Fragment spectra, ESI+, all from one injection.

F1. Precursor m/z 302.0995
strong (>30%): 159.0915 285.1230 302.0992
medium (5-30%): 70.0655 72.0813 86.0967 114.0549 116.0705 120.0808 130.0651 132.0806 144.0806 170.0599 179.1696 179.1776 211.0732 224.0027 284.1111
By mass alone: 159.0915 C10H11N2+, 144.0806 C10H10N+, 132.0806 C9H10N+, 130.0651 C9H8N+, 120.0808 C8H10N+, 116.0705 C5H10NO2+, 114.0549 C5H8NO2+, 86.0967 C5H12N+. Commonly read as 159.0915 (tryptophan immonium), 130.0651 (indole methylene), though other structures fit. No confident formula. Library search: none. Elutes at 7.4 min.

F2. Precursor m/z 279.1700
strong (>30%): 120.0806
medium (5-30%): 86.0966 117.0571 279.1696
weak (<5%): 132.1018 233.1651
Tentatively H-Phe-Leu-OH, CC(C)CC(NC(=O)C(N)Cc1ccccc1)C(=O)O or a related isomer (C15H22N2O3, [M+H]+). Likely class: Carboxylic acids and derivatives. (p = 0.54). Elutes at 7.4 min.
Peaks:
  86.0966 C5H12N+
  117.0571 C8H7N+•
  120.0806 C8H10N+
  279.1696 C15H23N2O3+ precursor

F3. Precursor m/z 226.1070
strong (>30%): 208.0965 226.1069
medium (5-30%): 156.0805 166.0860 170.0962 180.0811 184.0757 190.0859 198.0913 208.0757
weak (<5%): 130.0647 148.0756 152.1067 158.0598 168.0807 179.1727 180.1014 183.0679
Ion C11H16NO4+, likely [M+H]+ of C11H15NO4; structure open. (p = 0.82). Elutes at 7.4 min.
Peaks:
  130.0647 C9H8N+ (loss of C2H8O4)
  166.0860 C9H12NO2+ (loss of C2H4O2)
  190.0859 C11H12NO2+ (loss of 2 H2O)
  208.0965 C11H14NO3+ (loss of H2O)
  226.1069 C11H16NO4+ precursor

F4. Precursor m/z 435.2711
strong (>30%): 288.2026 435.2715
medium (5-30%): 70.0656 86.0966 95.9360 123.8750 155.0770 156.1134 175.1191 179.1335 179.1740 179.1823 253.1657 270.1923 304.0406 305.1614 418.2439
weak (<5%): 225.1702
Losses from the precursor: NH3 to 418.2439. By mass alone: 86.0966 C5H12N+. Commonly read as 86.0966 (leucine or isoleucine immonium), though other structures fit. No confident formula. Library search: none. Elutes at 7.4 min.

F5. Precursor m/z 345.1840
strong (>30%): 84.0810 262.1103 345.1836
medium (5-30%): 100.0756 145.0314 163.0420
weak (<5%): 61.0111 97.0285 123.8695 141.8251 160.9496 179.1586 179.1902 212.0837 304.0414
Ion formula probably C16H29N2O4S+. This ion alone may not settle the call. (p = 0.76). Elutes at 7.4 min.
Peaks:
  84.0810 C5H10N+
  100.0756 C5H10NO+
  145.0314 C6H9O2S+
  163.0420 C6H11O3S+
  262.1103 C11H20NO4S+ (loss of C5H9N)
  345.1836 C16H29N2O4S+ precursor

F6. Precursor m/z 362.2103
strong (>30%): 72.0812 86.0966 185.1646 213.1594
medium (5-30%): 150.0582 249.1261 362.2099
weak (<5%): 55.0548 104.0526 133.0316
Ion C16H32N3O4S+, likely [M+H]+ of C16H31N3O4S; structure open. (p = 1.00). Elutes at 7.4 min.
Chance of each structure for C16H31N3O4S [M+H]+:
  Ile-Val-Met, CCC(C)C(N)C(=O)NC(C(=O)NC(CCSC)C(=O)O)C(C)C, p=19%
  Leu-Val-Met, CSCCC(NC(=O)C(NC(=O)C(N)CC(C)C)C(C)C)C(=O)O, p=5%
  Val-Ile-Met, CCC(C)C(NC(=O)C(N)C(C)C)C(=O)NC(CCSC)C(=O)O, p=4%
  something else, p=72%
Peaks:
  72.0812 C4H10N+
  86.0966 C5H12N+
  150.0582 C5H12NO2S+
  185.1646 C10H21N2O+
  213.1594 C11H21N2O2+
  249.1261 C10H21N2O3S+
  362.2099 C16H32N3O4S+ precursor

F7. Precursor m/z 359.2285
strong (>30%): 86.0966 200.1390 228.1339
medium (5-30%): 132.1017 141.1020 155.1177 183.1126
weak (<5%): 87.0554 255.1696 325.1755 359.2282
Tentatively Asn-Leu-Ile, CCC(C)C(NC(=O)C(CC(C)C)NC(=O)C(N)CC(N)=O)C(=O)O or a related isomer (C16H30N4O5, [M+H]+). (p = 0.52). Elutes at 7.4 min.
Peaks:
  86.0966 C5H12N+
  132.1017 C6H14NO2+
  141.1020 C7H13N2O+
  155.1177 C8H15N2O+
  183.1126 C9H15N2O2+
  200.1390 C9H18N3O2+
  228.1339 C10H18N3O3+
  359.2282 C16H31N4O5+ precursor

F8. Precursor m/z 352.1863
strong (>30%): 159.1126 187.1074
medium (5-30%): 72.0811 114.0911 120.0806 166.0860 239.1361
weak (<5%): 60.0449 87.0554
Likely Ser-Val-Phe, CC(C)C(NC(=O)C(N)CO)C(=O)NC(Cc1ccccc1)C(=O)O or a close isomer (C17H25N3O5, [M+H]+). (p = 0.72). Elutes at 7.4 min.
Chance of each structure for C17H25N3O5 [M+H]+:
  Ser-Val-Phe, CC(C)C(NC(=O)C(N)CO)C(=O)NC(Cc1ccccc1)C(=O)O, p=72%
  something else, p=28%
Peaks:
  60.0449 C2H6NO+
  72.0811 C4H10N+
  87.0554 C3H7N2O+
  114.0911 C6H12NO+
  120.0806 C8H10N+
  159.1126 C7H15N2O2+
  166.0860 C9H12NO2+
  187.1074 C8H15N2O3+

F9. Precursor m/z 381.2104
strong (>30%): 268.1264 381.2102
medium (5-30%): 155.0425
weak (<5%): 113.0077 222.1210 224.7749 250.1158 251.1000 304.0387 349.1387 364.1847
Ion formula probably C16H30N4NaO5+. (p = 0.72). Elutes at 7.4 min.
Peaks:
  155.0425 C4H8N2NaO3+
  222.1210 C9H17N3NaO2+
  268.1264 C10H19N3NaO4+
  381.2102 C16H30N4NaO5+ precursor

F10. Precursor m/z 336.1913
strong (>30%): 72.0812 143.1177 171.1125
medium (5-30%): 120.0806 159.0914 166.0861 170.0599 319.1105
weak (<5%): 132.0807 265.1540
Tentatively Ala-Val-Phe, CC(N)C(=O)NC(C(=O)NC(Cc1ccccc1)C(=O)O)C(C)C or a related isomer (C17H25N3O4, [M+H]+). (p = 0.53). Elutes at 7.5 min.
Chance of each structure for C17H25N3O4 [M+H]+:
  Ala-Val-Phe, CC(N)C(=O)NC(C(=O)NC(Cc1ccccc1)C(=O)O)C(C)C, p=25%
  Val-Ala-Phe, CC(NC(=O)C(N)C(C)C)C(=O)NC(Cc1ccccc1)C(=O)O, p=7%
  something else, p=68%
Peaks:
  72.0812 C4H10N+
  120.0806 C8H10N+
  143.1177 C7H15N2O+
  159.0914 C10H11N2+
  166.0861 C9H12NO2+
  170.0599 C11H8NO+
  171.1125 C8H15N2O2+

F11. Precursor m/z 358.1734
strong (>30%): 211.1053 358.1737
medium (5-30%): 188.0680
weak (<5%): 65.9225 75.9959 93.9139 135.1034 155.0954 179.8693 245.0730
Tentatively Ala-Val-Phe, CC(N)C(=O)NC(C(=O)NC(Cc1ccccc1)C(=O)O)C(C)C or a related isomer (C17H25N3O4, [M+Na]+). This ion alone may not settle the call. (p = 0.52). Elutes at 7.5 min.
Peaks:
  135.1034 C9H13N+•
  188.0680 C9H11NNaO2+
  211.1053 C8H16N2NaO3+
  358.1737 C17H25N3NaO4+ precursor

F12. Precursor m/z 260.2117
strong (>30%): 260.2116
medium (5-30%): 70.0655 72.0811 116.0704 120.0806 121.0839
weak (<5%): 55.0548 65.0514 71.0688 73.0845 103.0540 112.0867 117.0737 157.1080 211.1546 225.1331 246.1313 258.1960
By mass alone: 120.0806 C8H10N+, 112.0867 C5H10N3+, 103.0540 C8H7+. Commonly read as 120.0806 (phenylalanine immonium), though other structures fit. No confident formula. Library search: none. Elutes at 7.5 min.

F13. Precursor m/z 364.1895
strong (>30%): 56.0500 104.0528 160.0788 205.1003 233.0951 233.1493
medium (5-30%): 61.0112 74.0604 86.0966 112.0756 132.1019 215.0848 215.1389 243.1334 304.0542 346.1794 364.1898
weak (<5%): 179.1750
Ion C15H30N3O5S+, likely [M+H]+ of C15H29N3O5S; structure open. (p = 0.83). Elutes at 7.5 min.
Chance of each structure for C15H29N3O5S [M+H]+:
  Met-Thr-Leu, CSCCC(N)C(=O)NC(C(=O)NC(CC(C)C)C(=O)O)C(C)O, p=12%
  Met-Thr-Ile, CCC(C)C(NC(=O)C(NC(=O)C(N)CCSC)C(C)O)C(=O)O, p=6%
  Thr-Met-Ile, CCC(C)C(NC(=O)C(CCSC)NC(=O)C(N)C(C)O)C(=O)O, p=5%
  CCC(C)C(NC(=O)C(CCO)NC(=O)C(N)CCSC)C(=O)O (in silico), p=4%
  CSCCC(N)C(=O)NC(CCO)C(=O)NC(CC(C)C)C(=O)O (in silico), p=3%
  something else, p=70%
Peaks:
  56.0500 C3H6N+
  61.0112 C2H5S+
  74.0604 C3H8NO+
  86.0966 C5H12N+
  104.0528 C4H10NS+
  112.0756 C6H10NO+
  132.1019 C6H14NO2+
  160.0788 C7H14NOS+
  205.1003 C8H17N2O2S+
  215.0848 C9H15N2O2S+
  215.1389 C10H19N2O3+
  233.0951 C9H17N2O3S+
  233.1493 C10H21N2O4+
  243.1334 C11H19N2O4+
  346.1794 C15H28N3O4S+ (loss of H2O)
  364.1898 C15H30N3O5S+ precursor

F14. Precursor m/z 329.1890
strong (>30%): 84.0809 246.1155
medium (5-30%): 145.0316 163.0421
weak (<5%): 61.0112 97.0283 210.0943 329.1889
Ranked ion formulas (unconfirmed): C16H29N2O3S+ 0.59. Top candidate: [M+H]+ of C16H28N2O3S. If C16H29N2O3S+: fragments: 246.1155 C11H20NO3S+, 163.0421 C6H11O3S+, 145.0316 C6H9O2S+, 84.0809 C5H10N+. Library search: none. Elutes at 7.5 min.

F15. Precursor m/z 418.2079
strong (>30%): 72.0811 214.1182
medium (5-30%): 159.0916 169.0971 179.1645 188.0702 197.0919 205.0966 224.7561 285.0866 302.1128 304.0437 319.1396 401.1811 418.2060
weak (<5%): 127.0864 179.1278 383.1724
Tentatively CC(C)C(N)C(=O)NC(CC(N)=O)C(=O)NC(Cc1c[nH]c2ccccc12)C(=O)O or a related isomer (C20H27N5O5, [M+H]+). (p = 0.68). Elutes at 7.5 min.
Chance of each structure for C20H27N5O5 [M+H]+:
  CC(C)C(N)C(=O)NC(CC(N)=O)C(=O)NC(Cc1c[nH]c2ccccc12)C(=O)O, p=68%
  something else, p=32%
Peaks:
  72.0811 C4H10N+
  127.0864 C6H11N2O+
  159.0916 C10H11N2+
  169.0971 C8H13N2O2+
  188.0702 C11H10NO2+
  197.0919 C9H13N2O3+
  205.0966 C11H13N2O2+
  214.1182 C9H16N3O3+
  285.0866 C15H13N2O4+
  302.1128 C15H16N3O4+
  319.1396 C15H19N4O4+ (loss of C5H9NO)
  401.1811 C20H25N4O5+ (loss of NH3)
  418.2060 C20H28N5O5+ precursor

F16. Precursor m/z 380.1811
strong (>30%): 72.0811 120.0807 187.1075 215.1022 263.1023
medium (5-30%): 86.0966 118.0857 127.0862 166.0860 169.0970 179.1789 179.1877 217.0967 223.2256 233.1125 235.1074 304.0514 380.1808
Tentatively Asp-Val-Phe, CC(C)C(NC(=O)C(N)CC(=O)O)C(=O)NC(Cc1ccccc1)C(=O)O or a related isomer (C18H25N3O6, [M+H]+). (p = 0.68). Elutes at 7.5 min.
Chance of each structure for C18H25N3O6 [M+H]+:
  Asp-Val-Phe, CC(C)C(NC(=O)C(N)CC(=O)O)C(=O)NC(Cc1ccccc1)C(=O)O, p=68%
  something else, p=32%
Peaks:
  72.0811 C4H10N+
  86.0966 C5H12N+
  118.0857 C5H12NO2+
  120.0807 C8H10N+
  127.0862 C6H11N2O+
  166.0860 C9H12NO2+
  169.0970 C8H13N2O2+
  179.1789 C13H23+
  187.1075 C8H15N2O3+
  215.1022 C9H15N2O4+
  217.0967 C12H13N2O2+
  233.1125 C9H17N2O5+
  235.1074 C12H15N2O3+
  263.1023 C13H15N2O4+
  380.1808 C18H26N3O6+ precursor

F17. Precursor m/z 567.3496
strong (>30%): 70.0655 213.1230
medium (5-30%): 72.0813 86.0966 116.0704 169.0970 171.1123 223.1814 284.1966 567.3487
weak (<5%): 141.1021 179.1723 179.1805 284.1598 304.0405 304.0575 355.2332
By mass alone: 171.1123 C8H15N2O2+, 169.0970 C8H13N2O2+, 116.0704 C5H10NO2+, 86.0966 C5H12N+. Commonly read as 86.0966 (leucine or isoleucine immonium), though other structures fit. No confident formula. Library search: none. Elutes at 7.5 min.

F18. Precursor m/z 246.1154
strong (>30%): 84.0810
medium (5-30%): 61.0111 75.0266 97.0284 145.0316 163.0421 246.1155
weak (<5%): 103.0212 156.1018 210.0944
Ion C11H20NO3S+, likely [M+H]+ of C11H19NO3S; structure open. (p = 0.71). Elutes at 7.5 min.
Peaks:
  61.0111 C2H5S+
  75.0266 C3H7S+
  84.0810 C5H10N+
  97.0284 C5H5O2+
  145.0316 C6H9O2S+
  163.0421 C6H11O3S+ (loss of C5H9N)
  246.1155 C11H20NO3S+ precursor

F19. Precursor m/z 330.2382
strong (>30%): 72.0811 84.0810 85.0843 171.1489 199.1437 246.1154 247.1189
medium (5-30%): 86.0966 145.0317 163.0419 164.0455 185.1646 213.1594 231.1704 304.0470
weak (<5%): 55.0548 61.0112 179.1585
Ion formula probably C16H32N3O4+. (p = 0.68). Elutes at 7.5 min.
Chance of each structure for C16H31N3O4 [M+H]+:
  Val-Val-Ile, CCC(C)C(NC(=O)C(NC(=O)C(N)C(C)C)C(C)C)C(=O)O, p=14%
  Val-Ile-Val, CCC(C)C(NC(=O)C(N)C(C)C)C(=O)NC(C(=O)O)C(C)C, p=8%
  Leu-Val-Val, CC(C)CC(N)C(=O)NC(C(=O)NC(C(=O)O)C(C)C)C(C)C, p=6%
  Val-Leu-Val, CC(C)CC(NC(=O)C(N)C(C)C)C(=O)NC(C(=O)O)C(C)C, p=5%
  Val-Val-Leu, CC(C)CC(NC(=O)C(NC(=O)C(N)C(C)C)C(C)C)C(=O)O, p=5%
  something else, p=62%
Peaks:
  55.0548 C4H7+
  72.0811 C4H10N+
  84.0810 C5H10N+
  86.0966 C5H12N+
  171.1489 C9H19N2O+
  185.1646 C10H21N2O+
  199.1437 C10H19N2O2+
  213.1594 C11H21N2O2+
  231.1704 C11H23N2O3+ (loss of C5H9NO)

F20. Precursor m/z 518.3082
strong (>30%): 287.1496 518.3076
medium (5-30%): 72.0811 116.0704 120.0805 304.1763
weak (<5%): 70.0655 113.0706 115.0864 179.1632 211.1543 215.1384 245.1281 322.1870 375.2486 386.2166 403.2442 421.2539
By mass alone: 120.0805 C8H10N+, 116.0704 C5H10NO2+, 115.0864 C5H11N2O+, 113.0706 C5H9N2O+. Commonly read as 120.0805 (phenylalanine immonium), though other structures fit. No confident formula. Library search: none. Elutes at 7.5 min.

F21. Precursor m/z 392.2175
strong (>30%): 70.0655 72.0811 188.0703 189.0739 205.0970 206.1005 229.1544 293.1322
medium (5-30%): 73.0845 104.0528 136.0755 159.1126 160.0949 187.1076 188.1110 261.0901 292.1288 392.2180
Ion formula probably C20H30N3O5+. (p = 0.61). Elutes at 7.6 min.
Peaks:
  70.0655 C4H8N+
  72.0811 C4H10N+
  136.0755 C8H10NO+
  159.1126 C7H15N2O2+
  187.1076 C8H15N2O3+
  188.0703 C11H10NO2+
  205.0970 C11H13N2O2+
  229.1544 C11H21N2O3+
  292.1288 C14H18N3O4+
  392.2180 C20H30N3O5+ precursor

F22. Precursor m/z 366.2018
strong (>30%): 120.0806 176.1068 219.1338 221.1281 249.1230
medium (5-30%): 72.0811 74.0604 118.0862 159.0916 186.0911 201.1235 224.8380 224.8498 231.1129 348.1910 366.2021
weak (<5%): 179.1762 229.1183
Tentatively Phe-Thr-Val, CC(C)C(NC(=O)C(NC(=O)C(N)Cc1ccccc1)C(C)O)C(=O)O or a related isomer (C18H27N3O5, [M+H]+). Likely class: Carboxylic acids and derivatives. (p = 0.67). Elutes at 7.6 min.
Chance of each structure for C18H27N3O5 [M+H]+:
  Phe-Thr-Val, CC(C)C(NC(=O)C(NC(=O)C(N)Cc1ccccc1)C(C)O)C(=O)O, p=67%
  something else, p=33%
Peaks:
  72.0811 C4H10N+
  74.0604 C3H8NO+
  118.0862 C5H12NO2+
  120.0806 C8H10N+
  159.0916 C10H11N2+
  176.1068 C11H14NO+
  186.0911 C12H12NO+
  201.1235 C9H17N2O3+
  219.1338 C9H19N2O4+
  221.1281 C12H17N2O2+
  229.1183 C10H17N2O4+
  231.1129 C13H15N2O2+
  249.1230 C13H17N2O3+
  348.1910 C18H26N3O4+ (loss of H2O)
  366.2021 C18H28N3O5+ precursor

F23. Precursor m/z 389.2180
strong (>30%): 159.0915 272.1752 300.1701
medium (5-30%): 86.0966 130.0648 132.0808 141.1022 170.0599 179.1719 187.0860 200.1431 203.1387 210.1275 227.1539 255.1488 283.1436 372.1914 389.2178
Tentatively CCC(C)C(NC(=O)C(N)Cc1c[nH]c2ccccc12)C(=O)NC(C)C(=O)O or a related isomer (C20H28N4O4, [M+H]+). (p = 0.51). Elutes at 7.7 min.
Peaks:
  86.0966 C5H12N+
  130.0648 C9H8N+
  132.0808 C9H10N+
  141.1022 C7H13N2O+
  159.0915 C10H11N2+
  170.0599 C11H8NO+
  187.0860 C11H11N2O+
  200.1431 C14H18N+
  203.1387 C9H19N2O3+
  210.1275 C15H16N+
  227.1539 C15H19N2+
  255.1488 C16H19N2O+
  272.1752 C16H22N3O+
  283.1436 C17H19N2O2+
  300.1701 C17H22N3O2+ (loss of C3H7NO2)
  372.1914 C20H26N3O4+ (loss of NH3)
  389.2178 C20H29N4O4+ precursor

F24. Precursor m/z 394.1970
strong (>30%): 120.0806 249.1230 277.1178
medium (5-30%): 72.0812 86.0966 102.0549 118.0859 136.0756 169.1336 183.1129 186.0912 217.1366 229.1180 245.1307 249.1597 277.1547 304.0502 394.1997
Tentatively Glu-Phe-Val, CC(C)C(NC(=O)C(Cc1ccccc1)NC(=O)C(N)CCC(=O)O)C(=O)O or a related isomer (C19H27N3O6, [M+H]+). (p = 0.52). Elutes at 7.7 min.
Chance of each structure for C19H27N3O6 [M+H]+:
  Phe-Glu-Val, CC(C)C(NC(=O)C(CCC(=O)O)NC(=O)C(N)Cc1ccccc1)C(=O)O, p=24%
  Glu-Phe-Val, CC(C)C(NC(=O)C(Cc1ccccc1)NC(=O)C(N)CCC(=O)O)C(=O)O, p=8%
  something else, p=68%
Peaks:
  72.0812 C4H10N+
  86.0966 C5H12N+
  102.0549 C4H8NO2+
  118.0859 C5H12NO2+
  120.0806 C8H10N+
  136.0756 C8H10NO+
  169.1336 C9H17N2O+
  183.1129 C9H15N2O2+
  186.0912 C12H12NO+
  229.1180 C10H17N2O4+
  249.1230 C13H17N2O3+
  249.1597 C14H21N2O2+
  277.1178 C14H17N2O4+
  277.1547 C15H21N2O3+
  394.1997 C19H28N3O6+ precursor

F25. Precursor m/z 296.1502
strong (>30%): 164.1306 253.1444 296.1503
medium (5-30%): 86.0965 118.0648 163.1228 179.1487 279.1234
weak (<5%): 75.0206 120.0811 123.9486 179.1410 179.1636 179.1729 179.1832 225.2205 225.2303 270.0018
Losses from the precursor: NH3 to 279.1234, HNCO to 253.1444. Ranked ion formulas (unconfirmed): C16H18N5O+ 0.93. Top candidate: [M+H]+ of C16H17N5O. If C16H18N5O+: peaks explained: 279.1234 C16H15N4O+, 253.1444 C15H17N4+, 163.1228 C10H15N2+, 120.0811 C8H10N+, 118.0648 C8H8N+, 86.0965 C5H12N+. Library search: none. Elutes at 7.7 min.

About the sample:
Study design: Untargeted comparative metabolomics of C. elegans wild type and hacl-1 alpha-oxidation mutants, including citronellic acid supplementation and cyclopropane-lipid-deficient bacterial diet. These runs are pooled samples used for MS/MS acquisition.
Method: positive ionization, MS/MS, C18 HPLC-HRMS
Run type: pooled QC
Title: Comparative metabolomics with Metaboseek reveals functions of peroxisomal alpha-oxidation in C. elegans
